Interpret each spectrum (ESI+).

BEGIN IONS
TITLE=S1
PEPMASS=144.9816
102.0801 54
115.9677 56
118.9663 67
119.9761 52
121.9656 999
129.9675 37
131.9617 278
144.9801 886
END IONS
Reads as inorganic or metal-containing ion. Confidence 0.80. It comes off at 794 s.

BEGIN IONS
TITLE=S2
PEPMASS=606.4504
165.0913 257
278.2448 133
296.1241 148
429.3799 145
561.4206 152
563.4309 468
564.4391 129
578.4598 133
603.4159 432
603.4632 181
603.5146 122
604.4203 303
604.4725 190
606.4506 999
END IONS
Precursor loses C2H2O to 564.4391. It comes off at 815 s.

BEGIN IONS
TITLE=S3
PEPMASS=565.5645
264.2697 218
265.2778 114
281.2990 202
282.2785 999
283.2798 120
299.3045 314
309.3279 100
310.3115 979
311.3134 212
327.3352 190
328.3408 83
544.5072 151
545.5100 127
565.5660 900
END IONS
Best ion formula, uncertain: C36H73N2O2+. It comes off at 802 s.

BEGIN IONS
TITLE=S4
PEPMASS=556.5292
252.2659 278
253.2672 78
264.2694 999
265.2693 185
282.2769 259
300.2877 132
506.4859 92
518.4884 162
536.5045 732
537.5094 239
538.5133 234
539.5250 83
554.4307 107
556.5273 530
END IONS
Best ion formula, uncertain: C34H70NO4+. This scan alone may not settle the call. It comes off at 800 s.

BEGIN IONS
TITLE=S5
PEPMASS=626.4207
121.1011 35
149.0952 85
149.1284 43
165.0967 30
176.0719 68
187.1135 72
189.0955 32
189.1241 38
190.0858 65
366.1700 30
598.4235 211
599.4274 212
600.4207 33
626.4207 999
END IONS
Precursor loses CO to 598.4235. Low-mass fragments fit 121.1011 C9H13+. It comes off at 805 s.

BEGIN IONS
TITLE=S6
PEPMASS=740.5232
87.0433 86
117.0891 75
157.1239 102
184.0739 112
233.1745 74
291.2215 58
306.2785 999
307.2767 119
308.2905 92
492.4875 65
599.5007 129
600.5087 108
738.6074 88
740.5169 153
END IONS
Best ion formula, uncertain: C41H75NO8P+. Confidence 0.85. It comes off at 798 s.
Peak formulas, by exact mass: 740.5169: precursor; 600.5087: C35H71NO4P+ loss of C6H4O4; 599.5007: C39H67O4+ loss of C2H8NO4P; 306.2785: C20H36NO+; 233.1745: C12H25O4+; 87.0433: C4H7O2+

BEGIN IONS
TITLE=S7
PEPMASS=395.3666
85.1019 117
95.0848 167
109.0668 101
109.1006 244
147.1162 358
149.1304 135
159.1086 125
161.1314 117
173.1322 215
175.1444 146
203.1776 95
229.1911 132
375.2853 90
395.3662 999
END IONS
Ion formula C29H47+; adduct and structure open. It comes off at 799 s.

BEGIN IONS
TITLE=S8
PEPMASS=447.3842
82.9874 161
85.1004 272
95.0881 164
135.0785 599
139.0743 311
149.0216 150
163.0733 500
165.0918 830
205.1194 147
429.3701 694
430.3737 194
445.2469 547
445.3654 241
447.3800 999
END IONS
Likely formula C29H50O3 ([M+H]+, ion C29H51O3+). It comes off at 799 s.

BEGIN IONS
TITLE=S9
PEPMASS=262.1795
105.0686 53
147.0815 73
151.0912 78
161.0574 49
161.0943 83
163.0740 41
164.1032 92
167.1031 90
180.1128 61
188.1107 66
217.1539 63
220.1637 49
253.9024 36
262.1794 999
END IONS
Best ion formula, uncertain: C16H24NO2+. It comes off at 805 s.

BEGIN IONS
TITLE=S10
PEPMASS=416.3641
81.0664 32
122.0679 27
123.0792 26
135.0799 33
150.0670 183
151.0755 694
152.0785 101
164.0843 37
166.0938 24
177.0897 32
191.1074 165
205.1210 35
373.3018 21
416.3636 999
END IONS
Ranked ion formulas (unconfirmed): C24H51NO2P+ (47% of fragment height). Low-mass fragments fit 151.0755 C9H11O2+. It comes off at 794 s.

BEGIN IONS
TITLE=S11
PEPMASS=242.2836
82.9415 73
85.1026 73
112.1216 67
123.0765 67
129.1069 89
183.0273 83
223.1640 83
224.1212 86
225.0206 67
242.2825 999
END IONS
Best ion formula, uncertain: C16H36N+. It comes off at 784 s.

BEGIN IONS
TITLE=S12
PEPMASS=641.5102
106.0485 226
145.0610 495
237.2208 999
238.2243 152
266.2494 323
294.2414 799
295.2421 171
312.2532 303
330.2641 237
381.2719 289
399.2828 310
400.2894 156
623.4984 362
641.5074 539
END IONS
Likely formula C36H68N2O7 ([M+H]+, ion C36H69N2O7+). Confidence 0.99. It comes off at 776 s.
Peak formulas, by exact mass: 641.5074: precursor; 623.4984: C36H67N2O6+ loss of H2O; 399.2828: C21H39N2O5+; 381.2719: C21H37N2O4+; 330.2641: C18H36NO4+; 312.2532: C18H34NO3+; 294.2414: C18H32NO2+; 237.2208: C16H29O+; 145.0610: C5H9N2O3+; 106.0485: C3H8NO3+
Structure candidates for C36H68N2O7 [M+H]+, most likely first: Topostin D (D640), CCCCCCCCCCCCCC(CC(=O)NCC(=O)NC(CO)C(=O)O)OC(=O)CCCCCCCCCCCC(C)C, p=0.14; CC(C)CCCCCCCCCCCC(=O)OC(CCCCCCCCCCC(C)C)CC(=O)NCC(=O)NC(CO)C(=O)O, p=0.14; NAGlySer 15:0/16:0, CCCCCCCCCCCCCCC(=O)OC(CCCCCCCC)CCCCCCC(=O)NCC(=O)NC(CO)C(=O)O, p=0.04; something else, p=0.68

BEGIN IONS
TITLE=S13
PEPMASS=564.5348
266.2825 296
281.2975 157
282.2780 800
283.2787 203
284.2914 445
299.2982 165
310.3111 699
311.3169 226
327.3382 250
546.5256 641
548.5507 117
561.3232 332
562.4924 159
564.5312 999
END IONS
Likely formula C36H69NO3 ([M+H]+, ion C36H70NO3+). It comes off at 817 s.

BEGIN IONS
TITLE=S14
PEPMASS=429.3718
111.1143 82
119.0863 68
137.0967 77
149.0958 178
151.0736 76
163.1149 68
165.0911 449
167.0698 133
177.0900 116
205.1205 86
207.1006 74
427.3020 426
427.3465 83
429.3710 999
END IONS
Ion formula C29H49O2+; adduct and structure open. It comes off at 800 s.

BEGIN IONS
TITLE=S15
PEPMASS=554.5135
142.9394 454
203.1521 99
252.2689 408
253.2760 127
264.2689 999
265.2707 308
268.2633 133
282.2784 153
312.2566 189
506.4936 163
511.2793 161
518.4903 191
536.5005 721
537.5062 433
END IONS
Likely formula C34H67NO4 ([M+H]+, ion C34H68NO4+). Confidence 0.86. It comes off at 804 s.
Peak formulas, by exact mass: 536.5005: C34H66NO3+ loss of H2O; 518.4903: C34H64NO2+ loss of 2 H2O; 506.4936: C33H64NO2+ loss of CH4O2; 282.2784: C18H36NO+; 268.2633: C17H34NO+; 264.2689: C18H34N+

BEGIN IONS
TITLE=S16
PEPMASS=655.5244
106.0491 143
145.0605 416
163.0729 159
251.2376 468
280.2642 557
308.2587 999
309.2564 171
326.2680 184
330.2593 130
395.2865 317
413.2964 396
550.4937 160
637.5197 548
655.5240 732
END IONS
Likely formula C37H70N2O7 ([M+H]+, ion C37H71N2O7+). Confidence 0.96. It comes off at 792 s.
Peak formulas, by exact mass: 655.5240: precursor; 326.2680: C19H36NO3+; 309.2564: C23H33+; 308.2587: C19H34NO2+; 145.0605: C5H9N2O3+; 106.0491: C3H8NO3+
Structure candidates for C37H70N2O7 [M+H]+, most likely first: CC(C)CCCCCCCCCCCC(=O)OC(CCCCCCCCCCCC(C)C)CC(=O)NCC(=O)NC(CO)C(=O)O, p=0.30; NAGlySer 15:0/17:0, CCCCCCCCCCCCCCC(=O)OC(CCCCCCCC)CCCCCCCC(=O)NCC(=O)NC(CO)C(=O)O, p=0.05; something else, p=0.65

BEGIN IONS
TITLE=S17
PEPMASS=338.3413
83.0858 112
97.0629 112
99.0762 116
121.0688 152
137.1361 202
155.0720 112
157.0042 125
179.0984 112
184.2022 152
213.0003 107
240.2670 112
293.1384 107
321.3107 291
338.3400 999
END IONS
Best ion formula, uncertain: C22H44NO+. It comes off at 786 s.

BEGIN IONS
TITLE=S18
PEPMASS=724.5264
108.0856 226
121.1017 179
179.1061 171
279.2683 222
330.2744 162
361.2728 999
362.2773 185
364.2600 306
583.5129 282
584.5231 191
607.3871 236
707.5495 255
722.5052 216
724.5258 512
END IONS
Likely formula C41H74NO7P ([M+H]+, ion C41H75NO7P+). Confidence 0.84. It comes off at 820 s.
Peak formulas, by exact mass: 724.5258: precursor; 364.2600: C18H39NO4P+; 361.2728: C23H37O3+; 279.2683: C19H35O+; 179.1061: C11H15O2+; 121.1017: C9H13+

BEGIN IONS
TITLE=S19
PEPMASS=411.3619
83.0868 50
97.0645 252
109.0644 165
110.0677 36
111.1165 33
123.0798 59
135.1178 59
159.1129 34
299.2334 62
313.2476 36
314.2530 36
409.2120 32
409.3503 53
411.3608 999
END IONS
Best ion formula, uncertain: C29H47O+. Likely class: Steroids and steroid derivatives. Confidence 0.60. It comes off at 787 s.
Peak formulas, by exact mass: 411.3608: precursor; 123.0798: C8H11O+; 111.1165: C8H15+; 109.0644: C7H9O+; 97.0645: C6H9O+
Structure candidates for C29H46O [M+H]+, most likely first: C=C(CCC(C)C1CCC2C3CCC4=CC(=O)CCC4(C)C3CCC12C)C(C)(C)C, p=0.09; Stigmasta-4,22-dien-3-one, CCC(C=CC(C)C1CCC2C3CCC4=CC(=O)CCC4(C)C3CCC12C)C(C)C, p=0.09; CCC(=CCC(C)C)C(C)C1CCC2C3CCC4=CC(=O)CCC4(C)C3CCC12C, p=0.09; C=C(C)C(C)(C)CCC(C)C1CCC2C3CCC4=CC(=O)CCC4(C)C3CCC12C, p=0.06; something else, p=0.67

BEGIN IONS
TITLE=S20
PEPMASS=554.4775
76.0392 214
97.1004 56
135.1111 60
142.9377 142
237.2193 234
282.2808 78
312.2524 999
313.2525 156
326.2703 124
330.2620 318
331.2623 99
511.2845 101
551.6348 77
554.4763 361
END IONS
Likely formula C33H63NO5 ([M+H]+, ion C33H64NO5+). This scan alone may not settle the call. Confidence 0.77. It comes off at 810 s.
Peak formulas, by exact mass: 554.4763: precursor; 330.2620: C18H36NO4+; 312.2524: C18H34NO3+; 237.2193: C16H29O+; 97.1004: C7H13+; 76.0392: C2H6NO2+
Structure candidates for C33H63NO5 [M+H]+, most likely first: Topostin B-553, CCCCCCCCCCCCCC(CC(=O)NCC(=O)O)OC(=O)CCCCCCCCCCCC(C)C, p=0.22; 2-(9-tetradecanoyloxyheptadecanoylamino)acetic acid, CCCCCCCCCCCCCC(=O)OC(CCCCCCCC)CCCCCCCC(=O)NCC(=O)O, p=0.05; 2-(7-icosanoyloxyundecanoylamino)acetic acid, CCCCCCCCCCCCCCCCCCCC(=O)OC(CCCC)CCCCCC(=O)NCC(=O)O, p=0.04; 2-(9-undecanoyloxyicosanoylamino)acetic acid, CCCCCCCCCCCC(CCCCCCCC(=O)NCC(=O)O)OC(=O)CCCCCCCCCC, p=0.03; something else, p=0.66

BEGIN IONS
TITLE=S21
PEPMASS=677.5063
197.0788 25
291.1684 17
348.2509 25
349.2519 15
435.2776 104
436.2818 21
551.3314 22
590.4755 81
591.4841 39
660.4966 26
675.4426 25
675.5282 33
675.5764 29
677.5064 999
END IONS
Best ion formula, uncertain: C37H70N2NaO7+. It comes off at 791 s.

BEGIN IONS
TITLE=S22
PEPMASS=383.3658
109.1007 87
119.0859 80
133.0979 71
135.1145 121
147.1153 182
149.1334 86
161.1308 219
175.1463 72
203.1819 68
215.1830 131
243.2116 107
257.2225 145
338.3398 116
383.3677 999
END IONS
Best ion formula, uncertain: C28H47+. It comes off at 817 s.

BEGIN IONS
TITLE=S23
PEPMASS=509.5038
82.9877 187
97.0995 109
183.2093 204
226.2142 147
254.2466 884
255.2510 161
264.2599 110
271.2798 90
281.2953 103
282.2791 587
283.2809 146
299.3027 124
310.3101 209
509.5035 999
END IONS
[M+H]+ of C32H64N2O2; a weak lead is N-[2-(tetradecanoylamino)ethyl]hexadecanamide, CCCCCCCCCCCCCCCC(=O)NCCNC(=O)CCCCCCCCCCCCC or something close to it. This scan alone may not settle the call. Confidence 0.57. It comes off at 809 s.
Peak formulas, by exact mass: 509.5035: precursor; 310.3101: C20H40NO+ loss of C12H25NO; 282.2791: C18H36NO+; 281.2953: C18H37N2+; 254.2466: C16H32NO+; 183.2093: C13H27+
Structure candidates for C32H64N2O2 [M+H]+, most likely first: N-[2-(tetradecanoylamino)ethyl]hexadecanamide, CCCCCCCCCCCCCCCC(=O)NCCNC(=O)CCCCCCCCCCCCC, p=0.57; something else, p=0.43

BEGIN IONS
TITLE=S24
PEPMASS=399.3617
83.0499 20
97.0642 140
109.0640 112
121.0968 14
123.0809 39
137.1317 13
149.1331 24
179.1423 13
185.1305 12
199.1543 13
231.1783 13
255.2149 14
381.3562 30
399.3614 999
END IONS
Ion formula C28H47O+; adduct and structure open. Likely class: Steroids and steroid derivatives. This scan alone may not settle the call. Confidence 0.97. It comes off at 803 s.
Peak formulas, by exact mass: 399.3614: precursor; 179.1423: C12H19O+; 137.1317: C10H17+; 123.0809: C8H11O+; 109.0640: C7H9O+; 97.0642: C6H9O+
Structure candidates for C28H46O [M+H]+, most likely first: CCC(C)CCCC(C)C1CCC2C3CCC4=CC(=O)CCC4(C)C3CCC12C, p=0.18; campest-4-en-3-one, CC(C)C(C)CCC(C)C1CCC2C3CCC4=CC(=O)CCC4(C)C3CCC12C, p=0.12; CC(C)CCCC(C)C1CCC2C3C(C)CC4=CC(=O)CCC4(C)C3CCC12C, p=0.05; CCC(CCCC(C)C)C1CCC2C3CCC4=CC(=O)CCC4(C)C3CCC12C, p=0.04; something else, p=0.61

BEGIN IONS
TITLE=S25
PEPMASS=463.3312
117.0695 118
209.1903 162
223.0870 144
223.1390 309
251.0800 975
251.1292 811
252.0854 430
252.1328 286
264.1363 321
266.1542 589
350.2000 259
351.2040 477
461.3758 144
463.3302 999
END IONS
Best ion formula, uncertain: C30H43N2O2+. Confidence 0.81. It comes off at 796 s.
Peak formulas, by exact mass: 463.3302: precursor; 351.2040: C22H27N2O2+ loss of C8H16; 266.1542: C18H20NO+ loss of C12H23NO; 264.1363: C18H18NO+ loss of C12H25NO; 251.1292: C17H17NO+•; 251.0800: C15H11N2O2+; 117.0695: C9H9+

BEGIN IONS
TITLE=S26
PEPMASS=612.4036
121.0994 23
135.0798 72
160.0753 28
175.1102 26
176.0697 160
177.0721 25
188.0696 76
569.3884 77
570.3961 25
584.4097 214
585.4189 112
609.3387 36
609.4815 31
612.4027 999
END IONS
Precursor loses CO to 584.4097. It comes off at 792 s.

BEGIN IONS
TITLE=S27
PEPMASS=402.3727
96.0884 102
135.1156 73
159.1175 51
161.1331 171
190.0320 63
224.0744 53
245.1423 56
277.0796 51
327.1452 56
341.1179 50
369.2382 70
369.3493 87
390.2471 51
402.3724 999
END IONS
Best ion formula, uncertain: C27H48NO+. It comes off at 783 s.

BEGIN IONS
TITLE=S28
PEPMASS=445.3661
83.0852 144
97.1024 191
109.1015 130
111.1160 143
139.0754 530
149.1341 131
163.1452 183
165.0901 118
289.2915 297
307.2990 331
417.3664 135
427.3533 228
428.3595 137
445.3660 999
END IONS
Ion formula C29H49O3+; adduct and structure open. It comes off at 779 s.

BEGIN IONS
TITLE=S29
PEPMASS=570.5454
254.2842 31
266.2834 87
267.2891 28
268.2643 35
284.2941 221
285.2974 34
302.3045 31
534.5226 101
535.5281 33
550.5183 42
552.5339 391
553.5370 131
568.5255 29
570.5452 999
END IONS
Tentatively the lipid Cer 35:0;O3 (C35H71NO4, [M+H]+). Confidence 0.52. It comes off at 813 s.
Peak formulas, by exact mass: 570.5452: precursor; 552.5339: C35H70NO3+ loss of H2O; 534.5226: C35H68NO2+ loss of 2 H2O; 302.3045: C18H40NO2+; 284.2941: C18H38NO+; 266.2834: C18H36N+; 254.2842: C17H36N+

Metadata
Source: Mus musculus
Acquired on: maXis
Preparation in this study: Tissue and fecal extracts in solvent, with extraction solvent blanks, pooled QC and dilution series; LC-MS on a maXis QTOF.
Project: CalTech murine model autism study
